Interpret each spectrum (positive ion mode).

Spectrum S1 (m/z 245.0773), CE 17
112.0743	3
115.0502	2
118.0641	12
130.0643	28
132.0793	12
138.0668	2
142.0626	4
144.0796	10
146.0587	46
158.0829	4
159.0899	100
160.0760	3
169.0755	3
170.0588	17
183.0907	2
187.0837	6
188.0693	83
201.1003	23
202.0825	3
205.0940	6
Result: No confident formula. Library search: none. Retention time: 270 s.

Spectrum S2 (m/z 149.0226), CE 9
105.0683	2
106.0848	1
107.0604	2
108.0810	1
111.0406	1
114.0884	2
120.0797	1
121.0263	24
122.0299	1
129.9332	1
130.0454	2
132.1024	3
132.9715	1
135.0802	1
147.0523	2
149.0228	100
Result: The ion is C8H5O3+. This scan alone may not settle the call. Retention time: 275 s.

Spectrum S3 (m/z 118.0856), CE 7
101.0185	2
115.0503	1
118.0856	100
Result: Tentative composition C5H12NO2+. This scan alone may not settle the call. Retention time: 249 s.

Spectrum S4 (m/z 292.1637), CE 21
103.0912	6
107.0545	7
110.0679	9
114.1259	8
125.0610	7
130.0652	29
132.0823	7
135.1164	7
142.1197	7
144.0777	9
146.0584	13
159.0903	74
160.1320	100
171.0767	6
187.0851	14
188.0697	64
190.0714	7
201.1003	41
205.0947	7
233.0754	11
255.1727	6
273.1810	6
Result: Tentative composition C15H22N3O3+. Estimated probability 0.81. Retention time: 261 s.
Chance of each structure for C15H18N2O3 [M+NH4]+: 0.07 3-(1H-indol-3-yl)-2-(2-methylpropanamido)propanoic acid, CC(C)C(=O)NC(Cc1c[nH]c2ccccc12)C(=O)O; 0.04 ethyl (2S)-2-acetamido-3-(1H-indol-3-yl)propanoate, CCOC(=O)C(Cc1c[nH]c2ccccc12)NC(C)=O; 0.03 C4:0 N-Acyl Tryptophan, CCCC(=O)NC(Cc1c[nH]c2ccccc12)C(=O)O (in silico); 0.86 not listed
Fragment ions: m/z 114.1259 C7H16N+; m/z 135.1164 C10H15+; m/z 146.0584 C9H8NO+; m/z 159.0903 C10H11N2+; m/z 160.1320 C8H18NO2+; m/z 187.0851 C11H11N2O+; m/z 188.0697 C11H10NO2+; m/z 201.1003 C12H13N2O+ (C3H9NO2 lost); m/z 205.0947 C11H13N2O2+ (C4H9NO lost)

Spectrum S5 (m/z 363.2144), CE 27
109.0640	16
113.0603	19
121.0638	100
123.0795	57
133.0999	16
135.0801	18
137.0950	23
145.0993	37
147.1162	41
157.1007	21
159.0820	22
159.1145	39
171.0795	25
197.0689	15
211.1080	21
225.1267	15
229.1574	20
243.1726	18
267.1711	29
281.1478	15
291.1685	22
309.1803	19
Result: [M+H]+ of C21H30O5; probably Hydrocortisone, CC12CCC(=O)C=C1CCC1C2C(O)CC2(C)C1CCC2(O)C(=O)CO or a near isomer. Likely class: Steroids and steroid derivatives. Estimated probability 0.87. Retention time: 278 s.
Chance of each structure for C21H30O5 [M+H]+: 0.45 Hydrocortisone, CC12CCC(=O)C=C1CCC1C2C(O)CC2(C)C1CCC2(O)C(=O)CO; 0.08 18-hydroxycorticosterone, CC12CCC(=O)C=C1CCC1C2C(O)CC2(CO)C(C(=O)CO)CCC12; 0.06 CC12CCC(=O)C=C1CCC1C2C(O)CC2(C)C1CCC21OC1(O)CO; 0.05 CC1CC(=O)C=C2CCC3C(C(O)CC4(C)C3CCC4(O)C(=O)CO)C21; 0.04 CC(=O)C1C(O)C(O)C2C3CCC4=CC(=O)CCC4(C)C3C(O)CC12C; 0.32 not listed
Fragment ions: m/z 109.0640 C7H9O+; m/z 121.0638 C8H9O+; m/z 123.0795 C8H11O+; m/z 133.0999 C10H13+; m/z 135.0801 C9H11O+; m/z 137.0950 C9H13O+; m/z 145.0993 C11H13+; m/z 147.1162 C11H15+; m/z 157.1007 C12H13+; m/z 171.0795 C12H11O+; m/z 229.1574 C16H21O+; m/z 243.1726 C17H23O+

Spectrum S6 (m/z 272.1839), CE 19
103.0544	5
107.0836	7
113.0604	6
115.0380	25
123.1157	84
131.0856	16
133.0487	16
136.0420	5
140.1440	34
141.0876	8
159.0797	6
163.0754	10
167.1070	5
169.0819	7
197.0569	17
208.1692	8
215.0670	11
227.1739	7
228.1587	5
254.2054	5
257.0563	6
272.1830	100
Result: Tentative composition C14H26NO4+. This scan alone may not settle the call. Estimated probability 0.79. Retention time: 277 s.
Fragment ions: m/z 115.0380 C5H7O3+; m/z 123.1157 C9H15+; m/z 133.0487 C5H9O4+; m/z 159.0797 C11H11O+; m/z 272.1830 C14H26NO4+ (precursor)

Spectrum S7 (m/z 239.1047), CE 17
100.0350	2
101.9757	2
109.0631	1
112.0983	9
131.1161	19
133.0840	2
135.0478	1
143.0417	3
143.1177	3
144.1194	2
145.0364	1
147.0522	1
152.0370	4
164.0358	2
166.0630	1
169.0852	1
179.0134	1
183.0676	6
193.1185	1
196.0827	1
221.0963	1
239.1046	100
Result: [M+H]+ of C8H18N2O4S; best candidate, uncertain: 4-(2-Hydroxyethyl)-1-piperazineethanesulfonic acid, O=S(=O)(O)CCN1CCN(CCO)CC1. Likely class: Diazinanes. Estimated probability 0.58. Retention time: 258 s.
Chance of each structure for C8H18N2O4S [M+H]+: 0.58 4-(2-Hydroxyethyl)-1-piperazineethanesulfonic acid, O=S(=O)(O)CCN1CCN(CCO)CC1; 0.42 not listed
Fragment ions: m/z 109.0631 C7H9O+; m/z 131.1161 C6H15N2O+; m/z 133.0840 C6H13O3+; m/z 143.1177 C7H15N2O+ (CH4O3S lost); m/z 152.0370 C4H10NO3S+ (C4H9NO lost); m/z 164.0358 C5H10NO3S+ (C3H9NO lost); m/z 183.0676 C6H15O4S+ (C2H4N2 lost); m/z 239.1046 C8H19N2O4S+ (precursor)

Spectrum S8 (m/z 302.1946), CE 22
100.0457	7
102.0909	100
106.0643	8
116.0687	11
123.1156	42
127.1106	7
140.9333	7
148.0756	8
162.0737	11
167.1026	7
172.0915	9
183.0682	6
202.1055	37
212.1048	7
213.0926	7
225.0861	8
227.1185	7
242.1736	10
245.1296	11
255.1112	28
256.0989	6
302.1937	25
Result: Tentative composition C15H28NO5+. Estimated probability 0.86. Retention time: 271 s.
Fragment ions: m/z 102.0909 C5H12NO+; m/z 106.0643 C7H8N+; m/z 116.0687 C5H10NO2+; m/z 123.1156 C9H15+; m/z 127.1106 C8H15O+; m/z 202.1055 C9H16NO4+; m/z 242.1736 C13H24NO3+ (C2H4O2 lost); m/z 302.1937 C15H28NO5+ (precursor)

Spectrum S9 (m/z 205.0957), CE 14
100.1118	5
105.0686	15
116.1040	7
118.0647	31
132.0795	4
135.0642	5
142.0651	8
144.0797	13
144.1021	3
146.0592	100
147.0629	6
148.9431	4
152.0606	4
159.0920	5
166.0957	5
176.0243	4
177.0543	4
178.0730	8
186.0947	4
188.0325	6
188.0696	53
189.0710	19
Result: [M+H]+ of C11H12N2O2; probably Tryptophan, NC(Cc1c[nH]c2ccccc12)C(=O)O or a near isomer. Likely class: Indoles and derivatives. Estimated probability 0.80. Retention time: 258 s.
Chance of each structure for C11H12N2O2 [M+H]+: 0.40 Tryptophan, NC(Cc1c[nH]c2ccccc12)C(=O)O; 0.60 not listed
Fragment ions: m/z 105.0686 C8H9+; m/z 118.0647 C8H8N+ (C3H5NO2 lost); m/z 144.0797 C10H10N+ (CH3NO2 lost); m/z 146.0592 C9H8NO+ (C2H5NO lost); m/z 188.0696 C11H10NO2+ (NH3 lost)

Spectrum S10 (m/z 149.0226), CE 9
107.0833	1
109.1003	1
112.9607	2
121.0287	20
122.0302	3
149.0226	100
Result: The ion is C8H5O3+. This scan alone may not settle the call. Retention time: 283 s.

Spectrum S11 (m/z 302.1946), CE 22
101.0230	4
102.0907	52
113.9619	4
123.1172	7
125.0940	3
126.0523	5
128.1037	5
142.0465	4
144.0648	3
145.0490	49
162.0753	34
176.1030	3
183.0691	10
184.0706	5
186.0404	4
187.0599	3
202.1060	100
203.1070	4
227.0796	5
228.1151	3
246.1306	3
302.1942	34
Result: [M+H]+ of C15H27NO5; best candidate, uncertain: CC1(C)CC(O)CC(C)(C)N1CCOC(=O)CCC(=O)O. Estimated probability 0.69. Retention time: 253 s.
Chance of each structure for C15H27NO5 [M+H]+: 0.69 CC1(C)CC(O)CC(C)(C)N1CCOC(=O)CCC(=O)O; 0.31 not listed
Fragment ions: m/z 101.0230 C4H5O3+; m/z 102.0907 C5H12NO+; m/z 145.0490 C6H9O4+; m/z 162.0753 C6H12NO4+; m/z 202.1060 C9H16NO4+; m/z 302.1942 C15H28NO5+ (precursor)

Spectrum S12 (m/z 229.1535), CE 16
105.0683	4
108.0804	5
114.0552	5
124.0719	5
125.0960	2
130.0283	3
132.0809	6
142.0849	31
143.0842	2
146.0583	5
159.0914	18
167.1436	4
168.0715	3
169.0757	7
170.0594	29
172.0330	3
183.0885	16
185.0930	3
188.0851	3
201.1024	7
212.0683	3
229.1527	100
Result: Tentative composition C11H21N2O3+. This scan alone may not settle the call. Retention time: 275 s.

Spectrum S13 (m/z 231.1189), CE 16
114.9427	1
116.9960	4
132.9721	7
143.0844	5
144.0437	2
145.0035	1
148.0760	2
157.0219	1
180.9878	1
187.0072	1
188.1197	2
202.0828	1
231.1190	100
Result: Tentative composition C9H20NaO5+. Another ion of the same compound would help confirm this. Retention time: 249 s.

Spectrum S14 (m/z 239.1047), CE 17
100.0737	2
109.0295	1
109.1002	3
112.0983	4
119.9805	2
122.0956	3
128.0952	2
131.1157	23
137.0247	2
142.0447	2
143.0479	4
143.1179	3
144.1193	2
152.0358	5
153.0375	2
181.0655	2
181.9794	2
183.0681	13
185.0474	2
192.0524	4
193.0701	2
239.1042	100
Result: The ion is C8H19N2O4S+. This scan alone may not settle the call. Retention time: 250 s.

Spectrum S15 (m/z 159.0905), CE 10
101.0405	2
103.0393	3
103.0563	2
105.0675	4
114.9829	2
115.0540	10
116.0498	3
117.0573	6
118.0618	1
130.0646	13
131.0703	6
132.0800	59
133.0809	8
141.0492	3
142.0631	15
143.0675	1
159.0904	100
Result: Tentative composition C10H11N2+. This spectrum alone may not be enough to confirm it. Estimated probability 0.56. Retention time: 249 s.
Chance of each structure for C10H10N2 [M+H]+: 0.16 1,2,3,4-tetrahydropyrrolo[2,3-b]indole, c1ccc2c3c([nH]c2c1)NCC3; 0.04 4-(1H-pyridin-4-ylidene)-1H-pyridine, C1=CC(=C2C=CNC=C2)C=CN1; 0.03 3-(aziridin-2-yl)-1H-indole, c1ccc2c(C3CN3)c[nH]c2c1; 0.77 not listed
Fragment ions: m/z 115.0540 C9H7+ (CH4N2 lost); m/z 117.0573 C8H7N+•; m/z 130.0646 C9H8N+ (CH3N lost); m/z 132.0800 C9H10N+ (HCN lost); m/z 142.0631 C10H8N+ (NH3 lost); m/z 159.0904 C10H11N2+ (precursor)

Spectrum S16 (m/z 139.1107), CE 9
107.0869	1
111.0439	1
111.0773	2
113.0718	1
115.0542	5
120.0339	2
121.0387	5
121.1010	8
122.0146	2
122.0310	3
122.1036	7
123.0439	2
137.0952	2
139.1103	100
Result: The ion is C9H15O+. This scan alone may not settle the call. Retention time: 253 s.

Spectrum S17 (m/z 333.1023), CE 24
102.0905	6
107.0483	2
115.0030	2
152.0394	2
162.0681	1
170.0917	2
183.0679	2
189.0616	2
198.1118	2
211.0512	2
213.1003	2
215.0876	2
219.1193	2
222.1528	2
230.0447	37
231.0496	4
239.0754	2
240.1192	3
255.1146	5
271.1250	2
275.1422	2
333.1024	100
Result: Fragments with one fitting formula: 107.0483 C7H7O+, 102.0905 C5H12NO+. No confident formula. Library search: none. Retention time: 270 s.

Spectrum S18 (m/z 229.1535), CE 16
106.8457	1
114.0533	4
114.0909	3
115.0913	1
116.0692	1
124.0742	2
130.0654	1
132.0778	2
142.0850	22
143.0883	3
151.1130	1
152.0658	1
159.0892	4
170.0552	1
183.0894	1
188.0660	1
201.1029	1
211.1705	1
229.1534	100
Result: [M+H]+ of C11H20N2O3; best candidate, uncertain: Tmap, CC(C(=O)N1CCCC1C(=O)[O-])[N+](C)(C)C. This scan alone may not settle the call. Estimated probability 0.67. Retention time: 265 s.
Chance of each structure for C11H20N2O3 [M+H]+: 0.67 Tmap, CC(C(=O)N1CCCC1C(=O)[O-])[N+](C)(C)C; 0.33 not listed
Fragment ions: m/z 114.0533 C5H8NO2+; m/z 114.0909 C6H12NO+; m/z 116.0692 C5H10NO2+; m/z 124.0742 C7H10NO+; m/z 142.0850 C7H12NO2+ (C4H9NO lost); m/z 229.1534 C11H21N2O3+ (precursor)

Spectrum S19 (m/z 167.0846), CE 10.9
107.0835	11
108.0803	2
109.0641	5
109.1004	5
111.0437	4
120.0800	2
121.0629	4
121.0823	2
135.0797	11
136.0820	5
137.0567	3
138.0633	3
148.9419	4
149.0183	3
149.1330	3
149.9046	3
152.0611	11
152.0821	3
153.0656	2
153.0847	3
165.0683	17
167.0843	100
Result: No confident formula. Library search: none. Retention time: 279 s.

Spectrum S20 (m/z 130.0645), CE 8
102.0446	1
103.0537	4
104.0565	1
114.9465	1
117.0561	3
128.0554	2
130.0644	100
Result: The ion is C9H8N+. This scan alone may not settle the call. Estimated probability 0.95. Retention time: 250 s.
Fragment ions: m/z 102.0446 C8H6+•; m/z 103.0537 C8H7+ (HCN lost); m/z 117.0561 C8H7N+•; m/z 130.0644 C9H8N+ (precursor)

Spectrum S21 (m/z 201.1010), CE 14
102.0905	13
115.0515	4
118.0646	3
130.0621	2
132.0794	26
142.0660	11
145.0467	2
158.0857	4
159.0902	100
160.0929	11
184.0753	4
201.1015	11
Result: Tentative composition C12H13N2O+. Possibly formed in the source. Estimated probability 0.78. Retention time: 250 s.
Fragment ions: m/z 132.0794 C9H10N+ (C3H3NO lost); m/z 159.0902 C10H11N2+ (C2H2O lost); m/z 201.1015 C12H13N2O+ (precursor)

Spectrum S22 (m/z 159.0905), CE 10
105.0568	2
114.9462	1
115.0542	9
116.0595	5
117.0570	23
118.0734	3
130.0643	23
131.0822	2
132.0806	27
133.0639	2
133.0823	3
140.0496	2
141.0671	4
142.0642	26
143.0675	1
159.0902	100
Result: Tentative composition C10H11N2+. This spectrum alone may not be enough to confirm it. Estimated probability 0.72. Retention time: 266 s.
Fragment ions: m/z 115.0542 C9H7+ (CH4N2 lost); m/z 117.0570 C8H7N+•; m/z 130.0643 C9H8N+ (CH3N lost); m/z 132.0806 C9H10N+ (HCN lost); m/z 142.0642 C10H8N+ (NH3 lost); m/z 159.0902 C10H11N2+ (precursor)

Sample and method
Source: Homo sapiens
Acquired on: Agilent 6550 QTOF
Method: RPLC positive mode
Material: follicular fluid
Sample: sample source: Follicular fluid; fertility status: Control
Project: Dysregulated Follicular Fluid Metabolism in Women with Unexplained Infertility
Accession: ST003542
